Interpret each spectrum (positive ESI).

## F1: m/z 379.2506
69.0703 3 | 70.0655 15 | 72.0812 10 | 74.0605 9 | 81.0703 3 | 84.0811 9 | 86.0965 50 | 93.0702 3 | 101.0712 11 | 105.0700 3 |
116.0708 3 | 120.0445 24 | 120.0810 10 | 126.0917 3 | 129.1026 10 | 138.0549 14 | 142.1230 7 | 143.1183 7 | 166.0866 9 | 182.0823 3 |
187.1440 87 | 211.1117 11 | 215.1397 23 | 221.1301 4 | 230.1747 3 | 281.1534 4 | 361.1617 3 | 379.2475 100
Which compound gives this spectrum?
Small ions: 143.1183 C7H15N2O+, 142.1230 C8H16NO+, 129.1026 C6H13N2O+, 120.0810 C8H10N+, 101.0712 C4H9N2O+, 86.0965 C5H12N+, 84.0811 C5H10N+, 74.0605 C3H8NO+, 72.0812 C4H10N+, 70.0655 C4H8N+. Possible markers: 86.0965 (leucine or isoleucine immonium), 70.0655 (proline immonium). Retention 2.4 min.

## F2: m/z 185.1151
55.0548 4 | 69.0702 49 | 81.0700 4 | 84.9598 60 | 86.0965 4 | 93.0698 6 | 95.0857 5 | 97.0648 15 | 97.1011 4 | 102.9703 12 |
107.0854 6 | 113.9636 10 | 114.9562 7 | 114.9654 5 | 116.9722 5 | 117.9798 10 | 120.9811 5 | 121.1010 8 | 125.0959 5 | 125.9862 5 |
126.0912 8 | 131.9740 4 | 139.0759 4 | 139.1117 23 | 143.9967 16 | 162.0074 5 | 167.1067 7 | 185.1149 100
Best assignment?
Reads as inorganic or metal-containing ion. This scan alone may not settle the call. Confidence 0.78. Retention 2.4 min.

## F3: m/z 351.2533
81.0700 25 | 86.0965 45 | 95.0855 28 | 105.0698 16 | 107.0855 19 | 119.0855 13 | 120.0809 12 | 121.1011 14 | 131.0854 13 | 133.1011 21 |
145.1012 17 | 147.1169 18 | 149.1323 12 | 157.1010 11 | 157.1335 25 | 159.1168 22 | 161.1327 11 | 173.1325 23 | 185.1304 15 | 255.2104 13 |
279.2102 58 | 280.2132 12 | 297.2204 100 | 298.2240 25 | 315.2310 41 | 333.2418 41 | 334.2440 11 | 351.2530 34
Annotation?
Neutral losses: H2O to 333.2418, 2 H2O to 315.2310, 3 H2O to 297.2204. Small ions: 173.1325 C13H17+, 161.1327 C12H17+, 159.1168 C12H15+, 149.1323 C11H17+, 147.1169 C11H15+, 145.1012 C11H13+, 133.1011 C10H13+, 131.0854 C10H11+, 121.1011 C9H13+, 120.0809 C8H10N+, 119.0855 C9H11+, 107.0855 C8H11+, 105.0698 C8H9+, 95.0855 C7H11+, 86.0965 C5H12N+, 81.0700 C6H9+. Possible markers: 86.0965 (leucine or isoleucine immonium). Retention 2.4 min.

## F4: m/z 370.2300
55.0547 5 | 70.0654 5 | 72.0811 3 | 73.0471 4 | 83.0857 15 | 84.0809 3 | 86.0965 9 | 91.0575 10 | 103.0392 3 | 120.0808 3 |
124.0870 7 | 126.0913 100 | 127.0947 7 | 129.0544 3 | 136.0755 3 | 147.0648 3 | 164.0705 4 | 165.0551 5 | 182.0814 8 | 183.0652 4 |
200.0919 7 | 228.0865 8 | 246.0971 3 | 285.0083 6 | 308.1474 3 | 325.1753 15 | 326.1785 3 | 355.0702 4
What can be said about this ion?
Small ions: 86.0965 C5H12N+, 83.0857 C6H11+, 70.0654 C4H8N+, 55.0547 C4H7+. Retention 2.4 min.

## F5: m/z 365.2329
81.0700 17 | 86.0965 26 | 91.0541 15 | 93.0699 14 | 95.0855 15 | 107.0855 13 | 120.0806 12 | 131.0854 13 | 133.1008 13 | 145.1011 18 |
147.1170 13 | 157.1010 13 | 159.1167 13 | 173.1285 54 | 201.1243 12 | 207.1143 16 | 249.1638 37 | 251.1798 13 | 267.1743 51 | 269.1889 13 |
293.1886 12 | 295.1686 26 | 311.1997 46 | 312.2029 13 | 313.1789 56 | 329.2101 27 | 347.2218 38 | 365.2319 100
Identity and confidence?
Neutral losses: H2O to 347.2218, 3 H2O to 311.1997. Small ions: 159.1167 C12H15+, 157.1010 C12H13+, 147.1170 C11H15+, 145.1011 C11H13+, 133.1008 C10H13+, 131.0854 C10H11+, 120.0806 C8H10N+, 107.0855 C8H11+, 95.0855 C7H11+, 93.0699 C7H9+, 91.0541 C7H7+, 86.0965 C5H12N+, 81.0700 C6H9+. Possible markers: 120.0806 (phenylalanine immonium), 91.0541 (benzyl or tropylium), 86.0965 (leucine or isoleucine immonium). Retention 2.4 min.

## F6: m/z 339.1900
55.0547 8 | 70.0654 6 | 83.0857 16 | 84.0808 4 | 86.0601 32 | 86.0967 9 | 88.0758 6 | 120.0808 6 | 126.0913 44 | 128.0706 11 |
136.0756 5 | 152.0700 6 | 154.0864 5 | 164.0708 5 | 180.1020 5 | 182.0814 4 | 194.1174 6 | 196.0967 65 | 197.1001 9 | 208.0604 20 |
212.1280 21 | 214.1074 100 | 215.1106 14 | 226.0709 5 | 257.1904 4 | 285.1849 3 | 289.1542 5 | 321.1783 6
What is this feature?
Candidate ion formulas, none certain: C17H27N2O5+ (88% of fragment height). Top candidate: [M+H]+ of C17H26N2O5. Assuming C17H27N2O5+: fragments: 289.1542 C16H21N2O3+, 226.0709 C10H12NO5+, 214.1074 C10H16NO4+, 212.1280 C11H18NO3+, 208.0604 C10H10NO4+, 196.0967 C10H14NO3+, 194.1174 C11H16NO2+, 182.0814 C9H12NO3+, 180.1020 C10H14NO2+, 164.0708 C9H10NO2+, 154.0864 C8H12NO2+, 152.0700 C8H10NO2+, 136.0756 C8H10NO+, 128.0706 C6H10NO2+, 126.0913 C7H12NO+, 120.0808 C8H10N+, 88.0758 C4H10NO+, 86.0967 C5H12N+, 86.0601 C4H8NO+, 84.0808 C5H10N+, 83.0857 C6H11+, 70.0654 C4H8N+, 55.0547 C4H7+. Retention 2.5 min.

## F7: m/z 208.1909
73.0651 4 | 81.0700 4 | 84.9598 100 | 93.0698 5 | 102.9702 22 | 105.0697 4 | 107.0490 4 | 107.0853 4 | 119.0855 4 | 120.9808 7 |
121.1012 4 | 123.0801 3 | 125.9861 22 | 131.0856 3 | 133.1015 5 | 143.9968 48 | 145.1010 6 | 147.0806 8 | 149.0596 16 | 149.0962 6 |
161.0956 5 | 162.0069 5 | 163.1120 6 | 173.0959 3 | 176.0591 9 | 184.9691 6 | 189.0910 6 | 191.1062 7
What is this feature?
Best ion formula, uncertain: C10H26NO3+. The call may need more than this one scan. Much of the strong signal is not assigned to this ion. Retention 2.6 min.

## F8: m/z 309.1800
55.0547 13 (C4H7+) | 71.0858 2 | 74.0240 2 | 81.0701 1 | 83.0857 31 (C6H11+) | 84.0890 2 | 86.0965 1 | 99.0804 2 | 126.0913 100 (C7H12NO+) | 127.0948 8 |
138.0911 4 | 139.0502 2 | 139.0949 1 | 151.0754 2 | 152.0705 1 | 164.0706 4 | 165.0741 4 | 166.0864 29 (C9H12NO2+) | 167.0901 3 | 183.0845 1 |
184.0970 3 | 191.1065 2 | 219.1382 5 (C14H19O2+) | 263.1759 1 | 291.1697 50 (C14H24N2NaO3+) | 292.1759 9 | 309.1797 10 (C14H26N2NaO4+ precursor)
What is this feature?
Best ion formula, uncertain: C14H26N2NaO4+. The call may need more than this one scan. Confidence 0.52. Retention 2.6 min.

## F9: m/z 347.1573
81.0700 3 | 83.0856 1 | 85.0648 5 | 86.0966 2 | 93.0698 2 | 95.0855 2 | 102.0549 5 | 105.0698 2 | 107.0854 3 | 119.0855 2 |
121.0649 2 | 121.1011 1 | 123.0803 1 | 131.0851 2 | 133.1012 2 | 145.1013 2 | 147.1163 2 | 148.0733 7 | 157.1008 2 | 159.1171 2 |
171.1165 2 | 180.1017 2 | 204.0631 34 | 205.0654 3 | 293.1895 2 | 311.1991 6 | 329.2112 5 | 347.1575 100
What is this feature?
Small ions: 159.1171 C12H15+, 157.1008 C12H13+, 145.1013 C11H13+, 133.1012 C10H13+, 131.0851 C10H11+, 107.0854 C8H11+, 105.0698 C8H9+, 102.0549 C4H8NO2+, 95.0855 C7H11+, 93.0698 C7H9+, 86.0966 C5H12N+, 81.0700 C6H9+. Retention 2.6 min.

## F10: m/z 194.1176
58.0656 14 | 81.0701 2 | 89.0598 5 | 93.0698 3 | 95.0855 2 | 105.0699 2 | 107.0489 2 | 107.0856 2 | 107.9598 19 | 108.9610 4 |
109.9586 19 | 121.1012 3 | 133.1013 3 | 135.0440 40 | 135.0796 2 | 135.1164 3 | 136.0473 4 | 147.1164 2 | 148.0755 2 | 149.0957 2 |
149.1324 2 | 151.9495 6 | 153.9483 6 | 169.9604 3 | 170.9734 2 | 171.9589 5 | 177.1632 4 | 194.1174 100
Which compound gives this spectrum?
C11H16NO2+; most likely C11H15NO2 as [M+H]+. No structure assigned. Retention 2.7 min.

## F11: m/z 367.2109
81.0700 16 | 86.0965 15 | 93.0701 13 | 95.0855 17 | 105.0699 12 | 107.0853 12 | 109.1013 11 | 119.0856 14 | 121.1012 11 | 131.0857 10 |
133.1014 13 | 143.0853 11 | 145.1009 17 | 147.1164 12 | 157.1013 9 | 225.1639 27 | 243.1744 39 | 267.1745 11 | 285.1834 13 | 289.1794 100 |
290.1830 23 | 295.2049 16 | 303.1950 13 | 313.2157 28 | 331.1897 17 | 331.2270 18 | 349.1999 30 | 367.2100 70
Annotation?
Neutral losses: H2O to 349.1999, 2 H2O to 331.1897, CH2O2 + H2O to 303.1950. Small ions: 157.1013 C12H13+, 147.1164 C11H15+, 145.1009 C11H13+, 143.0853 C11H11+, 133.1014 C10H13+, 131.0857 C10H11+, 121.1012 C9H13+, 119.0856 C9H11+, 109.1013 C8H13+, 107.0853 C8H11+, 105.0699 C8H9+, 95.0855 C7H11+, 93.0701 C7H9+, 86.0965 C5H12N+, 81.0700 C6H9+. Retention 2.7 min.

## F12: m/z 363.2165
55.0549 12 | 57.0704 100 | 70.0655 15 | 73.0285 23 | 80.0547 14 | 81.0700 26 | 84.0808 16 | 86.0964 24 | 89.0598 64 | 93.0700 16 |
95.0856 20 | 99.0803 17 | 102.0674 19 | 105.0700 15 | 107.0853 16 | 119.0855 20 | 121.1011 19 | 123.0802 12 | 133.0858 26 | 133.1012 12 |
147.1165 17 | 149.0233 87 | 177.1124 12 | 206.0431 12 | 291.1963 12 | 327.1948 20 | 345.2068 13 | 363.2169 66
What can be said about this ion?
Neutral losses: H2O to 345.2068, 2 H2O to 327.1948. Small ions: 147.1165 C11H15+, 133.1012 C10H13+, 121.1011 C9H13+, 119.0855 C9H11+, 107.0853 C8H11+, 105.0700 C8H9+, 95.0856 C7H11+, 93.0700 C7H9+, 89.0598 C4H9O2+, 86.0964 C5H12N+, 84.0808 C5H10N+, 81.0700 C6H9+, 73.0285 C3H5O2+, 70.0655 C4H8N+, 57.0704 C4H9+, 55.0549 C4H7+. Possible markers: 89.0598 (polyethylene glycol unit), 86.0964 (leucine or isoleucine immonium), 84.0808 (lysine or pipecolate immonium). Retention 2.7 min.

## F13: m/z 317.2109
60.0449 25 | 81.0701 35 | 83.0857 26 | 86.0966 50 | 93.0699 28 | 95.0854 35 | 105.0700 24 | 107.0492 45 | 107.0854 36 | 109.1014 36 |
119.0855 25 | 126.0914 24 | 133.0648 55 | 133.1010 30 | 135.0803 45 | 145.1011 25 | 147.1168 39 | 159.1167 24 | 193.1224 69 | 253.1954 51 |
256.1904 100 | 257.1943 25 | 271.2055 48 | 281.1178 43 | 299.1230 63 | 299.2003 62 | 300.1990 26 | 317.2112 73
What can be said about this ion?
Neutral losses: H2O to 299.2003, CH2O2 to 271.2055, CH2O2 + H2O to 253.1954. Small ions: 159.1167 C12H15+, 147.1168 C11H15+, 145.1011 C11H13+, 133.1010 C10H13+, 119.0855 C9H11+, 109.1014 C8H13+, 107.0854 C8H11+, 105.0700 C8H9+, 95.0854 C7H11+, 93.0699 C7H9+, 86.0966 C5H12N+, 83.0857 C6H11+, 81.0701 C6H9+, 60.0449 C2H6NO+. Possible markers: 86.0966 (leucine or isoleucine immonium). Retention 2.7 min.

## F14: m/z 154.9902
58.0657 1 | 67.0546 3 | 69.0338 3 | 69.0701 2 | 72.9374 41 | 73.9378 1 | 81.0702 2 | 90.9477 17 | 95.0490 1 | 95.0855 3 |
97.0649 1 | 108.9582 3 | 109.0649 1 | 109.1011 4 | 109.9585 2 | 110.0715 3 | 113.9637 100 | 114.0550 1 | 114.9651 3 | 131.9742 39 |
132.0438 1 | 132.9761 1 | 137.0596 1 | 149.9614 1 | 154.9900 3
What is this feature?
Reads as inorganic or metal-containing ion. Confidence 0.80. Retention 2.7 min.

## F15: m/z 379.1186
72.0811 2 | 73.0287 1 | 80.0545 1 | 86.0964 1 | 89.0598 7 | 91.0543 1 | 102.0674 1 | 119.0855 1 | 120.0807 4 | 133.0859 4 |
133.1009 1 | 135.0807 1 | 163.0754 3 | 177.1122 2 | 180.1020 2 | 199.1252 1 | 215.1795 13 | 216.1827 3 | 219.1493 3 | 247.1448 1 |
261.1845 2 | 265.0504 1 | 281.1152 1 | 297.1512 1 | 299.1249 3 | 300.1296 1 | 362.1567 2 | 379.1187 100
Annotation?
Small ions: 133.1009 C10H13+, 120.0807 C8H10N+, 119.0855 C9H11+, 91.0543 C7H7+, 89.0598 C4H9O2+, 86.0964 C5H12N+, 73.0287 C3H5O2+, 72.0811 C4H10N+. Possible markers: 120.0807 (phenylalanine immonium), 89.0598 (polyethylene glycol unit). Retention 2.7 min.

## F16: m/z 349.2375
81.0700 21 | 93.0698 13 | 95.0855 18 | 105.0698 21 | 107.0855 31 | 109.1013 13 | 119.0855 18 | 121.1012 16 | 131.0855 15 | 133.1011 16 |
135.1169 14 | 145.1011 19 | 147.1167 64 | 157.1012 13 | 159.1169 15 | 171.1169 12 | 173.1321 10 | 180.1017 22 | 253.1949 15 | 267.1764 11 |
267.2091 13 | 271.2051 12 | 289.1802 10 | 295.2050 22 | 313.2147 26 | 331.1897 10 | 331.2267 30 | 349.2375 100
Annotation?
Neutral losses: H2O to 331.2267, 3 H2O to 295.2050. Small ions: 173.1321 C13H17+, 171.1169 C13H15+, 159.1169 C12H15+, 157.1012 C12H13+, 147.1167 C11H15+, 145.1011 C11H13+, 135.1169 C10H15+, 133.1011 C10H13+, 131.0855 C10H11+, 121.1012 C9H13+, 119.0855 C9H11+, 109.1013 C8H13+, 107.0855 C8H11+, 105.0698 C8H9+, 95.0855 C7H11+, 93.0698 C7H9+, 81.0700 C6H9+. Retention 2.7 min.

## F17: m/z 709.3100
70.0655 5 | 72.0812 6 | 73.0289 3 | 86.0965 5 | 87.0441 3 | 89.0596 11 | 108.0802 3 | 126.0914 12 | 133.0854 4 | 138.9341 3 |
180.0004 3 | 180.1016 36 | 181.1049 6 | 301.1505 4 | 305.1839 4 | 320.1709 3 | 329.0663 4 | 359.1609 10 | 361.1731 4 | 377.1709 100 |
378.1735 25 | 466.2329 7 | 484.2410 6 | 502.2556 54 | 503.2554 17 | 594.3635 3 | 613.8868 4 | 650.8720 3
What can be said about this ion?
Small ions: 89.0596 C4H9O2+, 86.0965 C5H12N+, 72.0812 C4H10N+, 70.0655 C4H8N+. Retention 2.8 min.

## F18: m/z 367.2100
81.0700 11 (C6H9+) | 95.0856 13 (C7H11+) | 105.0698 8 (C8H9+) | 107.0855 11 (C8H11+) | 108.0809 15 | 109.1013 8 (C8H13+) | 131.0854 8 (C10H11+) | 133.1010 12 (C10H13+) | 145.1011 11 (C11H13+) | 147.1168 12 (C11H15+) |
166.0860 13 | 168.1020 53 | 180.1017 25 | 225.1638 9 (C17H21+) | 267.1736 11 (C19H23O+) | 285.1840 19 (C19H25O2+) | 289.1790 11 (C18H25O3+) | 295.2041 8 | 303.1937 9 (C19H27O3+) | 305.1848 19 |
313.1785 9 (C20H25O3+) | 313.2155 10 | 322.2122 18 (C19H30O4+•) | 331.1891 23 (C20H27O4+) | 331.2267 16 | 349.2000 14 (C20H29O5+) | 349.2376 20 | 367.2092 100 (C20H31O6+ precursor)
What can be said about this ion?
Best ion formula, uncertain: C20H31O6+. Confidence 0.53. Retention 2.9 min.

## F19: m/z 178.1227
55.9348 1 | 58.0656 17 (C3H8N+) | 59.0496 4 (C3H7O+) | 59.0734 1 | 73.0288 1 | 81.0700 1 | 88.9685 1 | 91.0542 10 (C7H7+) | 95.0855 1 | 105.0334 1 |
105.0697 1 | 107.0854 1 | 119.0491 42 (C8H7O+) | 119.0857 2 (C9H11+) | 120.0524 4 | 121.1011 2 (C9H13+) | 128.9506 4 | 131.0854 1 | 133.1009 1 | 135.9457 2 |
136.0756 1 | 146.9613 3 | 149.0231 5 | 153.9559 1 | 155.9743 2 | 159.0805 1 | 161.0961 1 | 178.1226 100 (C11H16NO+ precursor)
Identity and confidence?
[M]+ of C11H16NO; best candidate, uncertain: trimethyl(phenacyl)azanium, C[N+](C)(C)CC(=O)c1ccccc1. Confidence 0.62. Retention 2.9 min.
Possible structures for C11H16NO [M]+ (probability): trimethyl(phenacyl)azanium, C[N+](C)(C)CC(=O)c1ccccc1: 62%; none of these: 38%

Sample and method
Organism or sample type: Rattus norvegicus
Acquired on: Q Exactive
Study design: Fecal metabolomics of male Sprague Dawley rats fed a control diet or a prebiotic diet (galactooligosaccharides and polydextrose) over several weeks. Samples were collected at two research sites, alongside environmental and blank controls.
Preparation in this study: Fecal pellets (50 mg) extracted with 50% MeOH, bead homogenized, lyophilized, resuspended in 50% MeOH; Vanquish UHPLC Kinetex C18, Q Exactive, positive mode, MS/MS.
Material: feces
Title: ONR RatStudy
